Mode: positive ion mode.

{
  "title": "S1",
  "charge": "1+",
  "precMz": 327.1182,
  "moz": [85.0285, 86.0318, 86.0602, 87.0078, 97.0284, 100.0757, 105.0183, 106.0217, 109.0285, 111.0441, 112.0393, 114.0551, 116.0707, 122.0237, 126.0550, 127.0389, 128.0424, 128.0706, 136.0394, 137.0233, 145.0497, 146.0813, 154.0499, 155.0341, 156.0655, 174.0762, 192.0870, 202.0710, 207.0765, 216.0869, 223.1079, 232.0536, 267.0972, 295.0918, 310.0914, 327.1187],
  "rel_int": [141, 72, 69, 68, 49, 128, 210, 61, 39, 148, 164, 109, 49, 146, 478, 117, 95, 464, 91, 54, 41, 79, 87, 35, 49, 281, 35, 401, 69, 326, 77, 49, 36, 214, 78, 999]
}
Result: Precursor loses NH3 to 310.0914, CH4O to 295.0918. Formula candidates: C14H19N2O7+ (score 0.78, explains 96%). If right, neutral C14H18N2O7, [M+H]+. Under C14H19N2O7+: fragment formulas: 310.0914 C14H16NO7+, 295.0918 C13H15N2O6+, 267.0972 C12H15N2O5+, 223.1079 C11H15N2O3+, 216.0869 C9H14NO5+, 207.0765 C10H11N2O3+, 202.0710 C8H12NO5+, 192.0870 C7H14NO5+, 174.0762 C7H12NO4+, 156.0655 C7H10NO3+, 155.0341 C7H7O4+, 154.0499 C7H8NO3+, 146.0813 C6H12NO3+, 145.0497 C6H9O4+, 137.0233 C7H5O3+, 136.0394 C7H6NO2+, 128.0706 C6H10NO2+, 127.0389 C6H7O3+, 126.0550 C6H8NO2+, 122.0237 C6H4NO2+, 116.0707 C5H10NO2+, 114.0551 C5H8NO2+, 112.0393 C5H6NO2+, 111.0441 C6H7O2+, 109.0285 C6H5O2+, 105.0183 C3H5O4+, 100.0757 C5H10NO+, 97.0284 C5H5O2+, 87.0078 C3H3O3+, 86.0602 C4H8NO+, 85.0285 C4H5O2+. Eluted at 70 s.

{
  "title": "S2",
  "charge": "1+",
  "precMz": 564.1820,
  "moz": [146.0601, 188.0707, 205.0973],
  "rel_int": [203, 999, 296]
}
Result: Formula candidates: C25H30N3O12+ (score 0.26, explains 100%). Eluted at 69 s.

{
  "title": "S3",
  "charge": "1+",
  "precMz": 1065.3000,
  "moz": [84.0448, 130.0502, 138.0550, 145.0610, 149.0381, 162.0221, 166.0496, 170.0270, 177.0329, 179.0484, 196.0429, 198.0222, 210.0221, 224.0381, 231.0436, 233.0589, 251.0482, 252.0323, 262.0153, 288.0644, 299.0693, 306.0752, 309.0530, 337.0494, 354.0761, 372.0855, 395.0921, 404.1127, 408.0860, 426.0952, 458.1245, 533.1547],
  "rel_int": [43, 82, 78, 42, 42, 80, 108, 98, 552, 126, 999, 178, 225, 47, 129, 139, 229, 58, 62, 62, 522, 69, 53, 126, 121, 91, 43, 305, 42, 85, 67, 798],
  "ann": ["C4H6NO+", "C5H8NO3+", "C7H8NO2+", "C5H9N2O3+", "", "C5H8NO3S+", "", "C7H8NO2S+", "", "", "", "", "", "", "", "", "", "", "", "", "", "", "", "", "", "", "", "", "", "", "", ""]
}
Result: Best ion formula, uncertain: C40H57N8O22S2+. This ion alone may not settle the call. Eluted at 70 s.

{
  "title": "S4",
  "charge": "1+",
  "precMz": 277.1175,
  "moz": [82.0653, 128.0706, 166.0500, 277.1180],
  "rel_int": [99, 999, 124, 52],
  "ann": ["C5H8N+ (C9H9NO4 lost)", "C6H10NO2+ (C8H7NO2 lost)", "C8H8NO3+ (C6H9NO lost)", "precursor"]
}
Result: Best ion formula, uncertain: C14H17N2O4+. Eluted at 67 s.

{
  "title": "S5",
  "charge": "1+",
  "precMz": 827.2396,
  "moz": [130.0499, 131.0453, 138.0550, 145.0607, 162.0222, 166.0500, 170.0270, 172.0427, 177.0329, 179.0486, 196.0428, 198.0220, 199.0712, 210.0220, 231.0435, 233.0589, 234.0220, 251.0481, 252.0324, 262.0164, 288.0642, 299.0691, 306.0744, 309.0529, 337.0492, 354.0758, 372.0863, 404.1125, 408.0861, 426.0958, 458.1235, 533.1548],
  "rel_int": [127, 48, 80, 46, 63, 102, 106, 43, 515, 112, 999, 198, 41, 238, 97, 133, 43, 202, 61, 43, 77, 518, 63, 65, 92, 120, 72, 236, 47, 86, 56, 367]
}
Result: Small ions: 138.0550 C7H8NO2+, 130.0499 C5H8NO3+. Eluted at 69 s.

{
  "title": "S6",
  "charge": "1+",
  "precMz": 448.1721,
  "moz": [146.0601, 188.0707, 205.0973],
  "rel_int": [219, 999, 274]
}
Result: Formula candidates: C21H26N3O8+ (score 0.68, explains 100%); C22H30N3O3S2+ (score 0.31, explains 100%). If right, neutral C21H25N3O8, [M+H]+. Under C21H26N3O8+: assigned ions: 205.0973 C11H13N2O2+, 188.0707 C11H10NO2+, 146.0601 C9H8NO+. Eluted at 66 s.

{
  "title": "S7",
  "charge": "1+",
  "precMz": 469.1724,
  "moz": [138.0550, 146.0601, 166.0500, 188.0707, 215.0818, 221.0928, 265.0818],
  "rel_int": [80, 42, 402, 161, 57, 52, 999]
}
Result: Small ions: 138.0550 C7H8NO2+. Formula candidates: C23H25N4O7+ (score 0.15, explains 100%). Eluted at 65 s.

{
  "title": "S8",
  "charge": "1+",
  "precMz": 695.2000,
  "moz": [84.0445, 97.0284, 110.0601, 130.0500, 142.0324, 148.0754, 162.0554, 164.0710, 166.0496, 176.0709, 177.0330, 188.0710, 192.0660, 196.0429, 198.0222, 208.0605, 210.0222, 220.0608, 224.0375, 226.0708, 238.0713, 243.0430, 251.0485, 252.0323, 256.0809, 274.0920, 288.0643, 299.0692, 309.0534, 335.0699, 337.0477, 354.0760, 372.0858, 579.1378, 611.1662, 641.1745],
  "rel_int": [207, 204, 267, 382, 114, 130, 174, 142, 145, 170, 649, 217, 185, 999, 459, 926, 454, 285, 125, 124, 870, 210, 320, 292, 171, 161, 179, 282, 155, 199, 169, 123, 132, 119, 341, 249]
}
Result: Small ions: 130.0500 C5H8NO3+, 110.0601 C6H8NO+, 97.0284 C5H5O2+, 84.0445 C4H6NO+. Eluted at 66 s.

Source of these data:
Species: Zea mays, Bacillus subtilis
Mass spectrometer: Q-Exactive
Study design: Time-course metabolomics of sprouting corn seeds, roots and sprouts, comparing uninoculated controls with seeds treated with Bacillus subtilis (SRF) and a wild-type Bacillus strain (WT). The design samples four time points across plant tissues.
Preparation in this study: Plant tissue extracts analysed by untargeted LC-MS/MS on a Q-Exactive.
Material: sprout
Time: time point T4
Study: Corn Time Laps II
